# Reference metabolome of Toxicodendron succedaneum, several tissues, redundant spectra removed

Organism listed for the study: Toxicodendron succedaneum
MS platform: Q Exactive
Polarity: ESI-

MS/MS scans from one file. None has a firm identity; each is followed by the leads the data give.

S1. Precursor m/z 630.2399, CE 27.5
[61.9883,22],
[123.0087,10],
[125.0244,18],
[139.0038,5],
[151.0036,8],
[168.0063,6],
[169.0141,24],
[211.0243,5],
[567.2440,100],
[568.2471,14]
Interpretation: Low-mass fragments fit 125.0244 C6H5O3-.

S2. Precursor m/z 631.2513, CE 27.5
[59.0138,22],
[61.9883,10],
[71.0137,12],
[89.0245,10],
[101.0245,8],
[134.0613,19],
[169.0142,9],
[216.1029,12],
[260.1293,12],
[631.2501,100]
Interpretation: Ranked ion formulas (unconfirmed): C31H39N2O12- (score 0.28, explains 93%); C32H43N2O7S2- (score 0.15, explains 100%). Low-mass fragments fit 101.0245 C4H5O3-, 89.0245 C3H5O3-, 71.0137 C3H3O2-, 59.0138 C2H3O2-.

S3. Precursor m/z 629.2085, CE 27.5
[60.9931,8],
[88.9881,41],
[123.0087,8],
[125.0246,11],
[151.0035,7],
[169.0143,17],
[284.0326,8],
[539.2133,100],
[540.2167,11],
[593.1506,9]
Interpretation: Best ion formula, uncertain: C28H37O16-.
Peak assignments: 539.2133 = C26H35O12- (C2H2O4 lost); 169.0143 = C7H5O5-; 125.0246 = C6H5O3-; 88.9881 = C2HO4-; 60.9931 = CHO3-

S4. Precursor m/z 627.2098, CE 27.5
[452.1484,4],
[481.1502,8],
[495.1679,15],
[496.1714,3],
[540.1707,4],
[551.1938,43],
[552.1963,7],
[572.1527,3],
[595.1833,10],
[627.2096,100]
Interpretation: Mass differences fit CH4O to 595.1833, C5H8O4 to 495.1679.

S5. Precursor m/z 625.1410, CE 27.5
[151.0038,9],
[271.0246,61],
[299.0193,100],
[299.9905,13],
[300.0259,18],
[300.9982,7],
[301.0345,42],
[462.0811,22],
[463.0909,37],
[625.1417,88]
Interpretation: Tentatively q-Gal-glu, O=c1c(OC2OC(CO)C(O)C(O)C2O)c(-c2ccc(O)c(O)c2)oc2cc(OC3OC(CO)C(O)C(O)C3O)cc(O)c12 or a related isomer (C27H30O17, [M-H]-).
Chance of each structure for C27H30O17 [M-H]-: q-Gal-glu, O=c1c(OC2OC(CO)C(O)C(O)C2O)c(-c2ccc(O)c(O)c2)oc2cc(OC3OC(CO)C(O)C(O)C3O)cc(O)c12, p=0.65; COC1OC(Oc2cc(O)c3c(=O)c(OC4OC(CO)C(O)C(O)C4O)c(-c4ccc(O)c(O)c4)oc3c2)C(O)C(O)C1O, p=0.04; none of these, p=0.31
Peak assignments: 625.1417 = C27H29O17- (precursor); 462.0811 = C21H18O12-•

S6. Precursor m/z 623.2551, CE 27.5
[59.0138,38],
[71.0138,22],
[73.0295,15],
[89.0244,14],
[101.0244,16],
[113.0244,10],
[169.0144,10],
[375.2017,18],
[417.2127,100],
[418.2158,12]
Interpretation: C27H43O16-; most likely C27H44O16 as [M-H]-. No structure assigned.
Peak assignments: 417.2127 = C20H33O9-; 169.0144 = C7H5O5-; 113.0244 = C5H5O3-; 101.0244 = C4H5O3-; 89.0244 = C3H5O3-; 73.0295 = C3H5O2-; 71.0138 = C3H3O2-; 59.0138 = C2H3O2-

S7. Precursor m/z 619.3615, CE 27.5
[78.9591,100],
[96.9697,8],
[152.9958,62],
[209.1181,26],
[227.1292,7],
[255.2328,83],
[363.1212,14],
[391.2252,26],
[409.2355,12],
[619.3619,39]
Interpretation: A weak lead: PA 28:2;O2, C31H57O10P, [M-H]-.
Peak assignments: 619.3619 = C31H56O10P- (precursor); 409.2355 = C19H38O7P-; 391.2252 = C19H36O6P-; 363.1212 = C15H24O8P-; 255.2328 = C16H31O2-; 227.1292 = C12H19O4-; 209.1181 = C12H17O3-; 152.9958 = C3H6O5P-; 96.9697 = H2O4P-; 78.9591 = O3P-

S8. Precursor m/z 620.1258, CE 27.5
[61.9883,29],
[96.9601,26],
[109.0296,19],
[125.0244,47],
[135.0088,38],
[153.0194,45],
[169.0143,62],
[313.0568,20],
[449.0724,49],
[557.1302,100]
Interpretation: Best ion formula, uncertain: C27H26NO16-.
Peak assignments: 449.0724 = C20H17O12- (C7H9NO4 lost); 313.0568 = C13H13O9-; 169.0143 = C7H5O5-; 153.0194 = C7H5O4-; 125.0244 = C6H5O3-; 109.0296 = C6H5O2-

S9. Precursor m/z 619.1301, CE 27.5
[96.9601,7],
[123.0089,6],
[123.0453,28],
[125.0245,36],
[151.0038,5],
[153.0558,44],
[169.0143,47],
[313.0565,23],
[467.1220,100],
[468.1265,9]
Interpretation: C28H27O16-; most likely C28H28O16 as [M-H]-. No structure assigned.
Peak assignments: 313.0565 = C13H13O9-; 169.0143 = C7H5O5-; 153.0558 = C8H9O3-; 125.0245 = C6H5O3-; 123.0453 = C7H7O2-

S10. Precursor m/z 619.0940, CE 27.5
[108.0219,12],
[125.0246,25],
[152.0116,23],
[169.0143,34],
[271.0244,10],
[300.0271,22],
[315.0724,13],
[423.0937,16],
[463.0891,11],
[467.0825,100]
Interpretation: C27H23O17-; most likely C27H24O17 as [M-H]-. No structure assigned.
Chance of each structure for C27H24O17 [M-H]-: O=C(OCC1OC(Oc2ccc(O)c(C(=O)O)c2)C(OC(=O)c2cc(O)c(O)c(O)c2)C(O)C1O)c1cc(O)c(O)c(O)c1 (in silico), p=0.11; O=C(OCC1OC(Oc2ccc(O)cc2C(=O)O)C(O)C(OC(=O)c2cc(O)c(O)c(O)c2)C1O)c1cc(O)c(O)c(O)c1, p=0.03; none of these, p=0.86
Peak assignments: 467.0825 = C20H19O13- (C7H4O4 lost); 463.0891 = C21H19O12- (C6H4O5 lost); 423.0937 = C19H19O11- (C8H4O6 lost); 315.0724 = C13H15O9-; 300.0271 = C15H8O7-•; 169.0143 = C7H5O5-; 152.0116 = C7H4O4-•; 125.0246 = C6H5O3-; 108.0219 = C6H4O2-•

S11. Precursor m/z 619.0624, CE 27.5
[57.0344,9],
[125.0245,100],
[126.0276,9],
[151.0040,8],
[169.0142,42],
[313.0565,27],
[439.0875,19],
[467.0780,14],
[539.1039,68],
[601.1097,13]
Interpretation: Low-mass fragments fit 125.0245 C6H5O3-, 57.0344 C3H5O-.

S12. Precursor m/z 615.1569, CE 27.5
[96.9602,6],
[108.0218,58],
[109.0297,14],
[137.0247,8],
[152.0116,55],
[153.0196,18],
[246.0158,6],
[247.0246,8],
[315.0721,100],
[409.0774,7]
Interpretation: Ranked ion formulas (unconfirmed): C20H32N4O16P- (score 0.11, explains 88%). Low-mass fragments fit 109.0297 C6H5O2-.

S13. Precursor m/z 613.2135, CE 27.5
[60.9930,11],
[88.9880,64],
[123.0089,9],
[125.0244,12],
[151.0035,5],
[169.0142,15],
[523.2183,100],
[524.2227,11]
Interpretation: Best ion formula, uncertain: C28H37O15-.
Peak assignments: 523.2183 = C26H35O11- (C2H2O4 lost); 169.0142 = C7H5O5-; 125.0244 = C6H5O3-; 88.9880 = C2HO4-; 60.9930 = CHO3-

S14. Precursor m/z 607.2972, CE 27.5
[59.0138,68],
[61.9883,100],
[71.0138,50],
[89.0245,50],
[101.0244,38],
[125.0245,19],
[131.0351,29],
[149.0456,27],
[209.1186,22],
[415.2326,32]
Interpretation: Ion formula C28H47O14-; adduct and structure open.
Peak assignments: 209.1186 = C12H17O3-; 149.0456 = C5H9O5-; 131.0351 = C5H7O4-; 125.0245 = C6H5O3-; 101.0244 = C4H5O3-; 89.0245 = C3H5O3-; 71.0138 = C3H3O2-; 59.0138 = C2H3O2-

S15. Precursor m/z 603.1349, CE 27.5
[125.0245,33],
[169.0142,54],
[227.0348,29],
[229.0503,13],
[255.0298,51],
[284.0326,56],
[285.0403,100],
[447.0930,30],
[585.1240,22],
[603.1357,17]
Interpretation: C28H27O15-; most likely C28H28O15 as [M-H]-. No structure assigned.
Peak assignments: 603.1357 = C28H27O15- (precursor); 585.1240 = C28H25O14- (H2O lost); 447.0930 = C21H19O11- (C7H8O4 lost); 285.0403 = C15H9O6-; 284.0326 = C15H8O6-•; 229.0503 = C13H9O4-; 227.0348 = C13H7O4-; 169.0142 = C7H5O5-; 125.0245 = C6H5O3-

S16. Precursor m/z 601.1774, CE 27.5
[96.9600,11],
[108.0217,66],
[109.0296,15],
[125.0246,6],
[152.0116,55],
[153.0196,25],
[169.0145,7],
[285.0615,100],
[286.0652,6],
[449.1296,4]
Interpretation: Low-mass fragments fit 125.0246 C6H5O3-, 109.0296 C6H5O2-.

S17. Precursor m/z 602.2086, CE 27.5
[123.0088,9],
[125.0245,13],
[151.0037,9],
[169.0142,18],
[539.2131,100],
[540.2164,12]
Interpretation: Ranked ion formulas (unconfirmed): C26H36NO15- (score 0.88, explains 93%). The first would be C26H37NO15 as [M-H]-. If C26H36NO15-: peaks explained: 169.0142 C7H5O5-, 125.0245 C6H5O3-.

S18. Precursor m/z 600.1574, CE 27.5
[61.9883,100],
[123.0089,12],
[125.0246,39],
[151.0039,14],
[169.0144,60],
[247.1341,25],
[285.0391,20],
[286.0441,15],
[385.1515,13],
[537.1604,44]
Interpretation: Low-mass fragments fit 125.0246 C6H5O3-.

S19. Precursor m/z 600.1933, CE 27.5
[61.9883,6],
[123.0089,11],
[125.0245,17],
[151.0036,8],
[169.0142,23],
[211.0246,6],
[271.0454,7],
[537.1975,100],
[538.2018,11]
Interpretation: Best ion formula, uncertain: C26H34NO15-.

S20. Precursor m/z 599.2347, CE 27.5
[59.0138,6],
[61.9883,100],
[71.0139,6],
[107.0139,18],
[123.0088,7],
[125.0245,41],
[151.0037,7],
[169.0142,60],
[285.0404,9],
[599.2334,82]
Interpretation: Ion formula C28H39O14-; adduct and structure open.
Peak assignments: 599.2334 = C28H39O14- (precursor); 285.0404 = C15H9O6-; 169.0142 = C7H5O5-; 125.0245 = C6H5O3-; 71.0139 = C3H3O2-; 59.0138 = C2H3O2-

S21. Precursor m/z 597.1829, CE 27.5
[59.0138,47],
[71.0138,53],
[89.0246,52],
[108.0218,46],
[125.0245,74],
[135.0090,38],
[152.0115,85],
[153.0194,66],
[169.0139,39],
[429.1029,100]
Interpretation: Ion formula C27H33O15-; adduct and structure open.
Peak assignments: 169.0139 = C7H5O5-; 153.0194 = C7H5O4-; 152.0115 = C7H4O4-•; 125.0245 = C6H5O3-; 108.0218 = C6H4O2-•; 89.0246 = C3H5O3-; 71.0138 = C3H3O2-; 59.0138 = C2H3O2-

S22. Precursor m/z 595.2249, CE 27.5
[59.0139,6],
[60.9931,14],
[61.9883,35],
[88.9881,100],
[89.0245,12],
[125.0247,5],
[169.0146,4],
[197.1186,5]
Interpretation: Ranked ion formulas (unconfirmed): C38H31N2O5- (score 0.13, explains 94%). Low-mass fragments fit 125.0247 C6H5O3-, 89.0245 C3H5O3-, 59.0139 C2H3O2-.

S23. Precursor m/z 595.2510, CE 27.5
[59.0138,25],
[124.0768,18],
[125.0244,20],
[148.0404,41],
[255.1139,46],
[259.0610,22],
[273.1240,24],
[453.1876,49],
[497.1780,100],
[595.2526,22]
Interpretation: Ranked ion formulas (unconfirmed): C28H39N2O12- (score 0.49, explains 97%). Low-mass fragments fit 125.0244 C6H5O3-, 124.0768 C7H10NO-, 59.0138 C2H3O2-.

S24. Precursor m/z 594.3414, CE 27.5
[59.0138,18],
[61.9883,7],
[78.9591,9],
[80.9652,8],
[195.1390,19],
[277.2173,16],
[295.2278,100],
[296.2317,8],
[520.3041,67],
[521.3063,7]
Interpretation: A weak lead: LPC 18:2;O, C26H50NO8P, [M+CH3COO]-.
Peak assignments: 520.3041 = C25H47NO8P- (C3H6O2 lost); 295.2278 = C18H31O3-; 277.2173 = C18H29O2-; 195.1390 = C12H19O2-; 78.9591 = O3P-; 59.0138 = C2H3O2-

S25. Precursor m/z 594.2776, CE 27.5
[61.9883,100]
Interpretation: Ranked ion formulas (unconfirmed): C26H44NO14- (score 0.82, explains 93%).

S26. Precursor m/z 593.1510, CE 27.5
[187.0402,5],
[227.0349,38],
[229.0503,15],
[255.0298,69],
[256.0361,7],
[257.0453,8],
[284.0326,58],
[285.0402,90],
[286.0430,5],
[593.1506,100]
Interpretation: Tentatively kaempferol-3-O-rutinoside, CC1OC(OCC2OC(Oc3c(-c4ccc(O)cc4)oc4cc(O)cc(O)c4c3=O)C(O)C(O)C2O)C(O)C(O)C1O or a related isomer (C27H30O15, [M-H]-).
Chance of each structure for C27H30O15 [M-H]-: kaempferol-3-O-rutinoside, CC1OC(OCC2OC(Oc3c(-c4ccc(O)cc4)oc4cc(O)cc(O)c4c3=O)C(O)C(O)C2O)C(O)C(O)C1O, p=0.67; Kaempferol-3-O-glucoside-3''-rhamnoside, CC1OC(OC2C(O)C(CO)OC(Oc3c(-c4ccc(O)cc4)oc4cc(O)cc(O)c4c3=O)C2O)C(O)C(O)C1O, p=0.03; Kaempferol-7-O-neohesperidoside, CC1OC(OC2C(Oc3c(-c4ccc(O)cc4)oc4cc(O)cc(O)c4c3=O)OC(CO)C(O)C2O)C(O)C(O)C1O, p=0.03; none of these, p=0.27
Peak assignments: 593.1506 = C27H29O15- (precursor); 285.0402 = C15H9O6-; 284.0326 = C15H8O6-•; 257.0453 = C14H9O5-; 229.0503 = C13H9O4-; 227.0349 = C13H7O4-; 187.0402 = C11H7O3-

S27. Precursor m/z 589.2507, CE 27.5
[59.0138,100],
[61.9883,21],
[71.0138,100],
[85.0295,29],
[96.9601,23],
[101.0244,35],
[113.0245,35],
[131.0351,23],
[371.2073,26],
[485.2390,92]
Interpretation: Best ion formula, uncertain: C27H41O14-.
Peak assignments: 485.2390 = C24H37O10- (C3H4O4 lost); 371.2073 = C19H31O7-; 131.0351 = C5H7O4-; 113.0245 = C5H5O3-; 101.0244 = C4H5O3-; 85.0295 = C4H5O2-; 71.0138 = C3H3O2-; 59.0138 = C2H3O2-

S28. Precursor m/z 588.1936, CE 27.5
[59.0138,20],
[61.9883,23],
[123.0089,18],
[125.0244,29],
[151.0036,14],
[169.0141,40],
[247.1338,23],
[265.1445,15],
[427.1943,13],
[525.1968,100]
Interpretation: Best ion formula, uncertain: C25H34NO15-.
Peak assignments: 265.1445 = C15H21O4-; 247.1338 = C15H19O3-; 169.0141 = C7H5O5-; 125.0244 = C6H5O3-; 59.0138 = C2H3O2-

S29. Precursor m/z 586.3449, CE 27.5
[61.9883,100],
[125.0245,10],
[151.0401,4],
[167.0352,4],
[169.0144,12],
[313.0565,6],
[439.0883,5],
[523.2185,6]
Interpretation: Ranked ion formulas (unconfirmed): C26H52NO13- (score 0.82, explains 84%). If C26H52NO13-: main product ions: 313.0565 C13H13O9-, 169.0144 C7H5O5-, 167.0352 C8H7O4-, 151.0401 C8H7O3-, 125.0245 C6H5O3-.

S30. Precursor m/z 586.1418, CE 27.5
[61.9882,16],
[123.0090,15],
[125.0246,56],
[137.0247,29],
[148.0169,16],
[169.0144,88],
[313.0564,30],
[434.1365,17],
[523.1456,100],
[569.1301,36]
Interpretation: Low-mass fragments fit 125.0246 C6H5O3-.
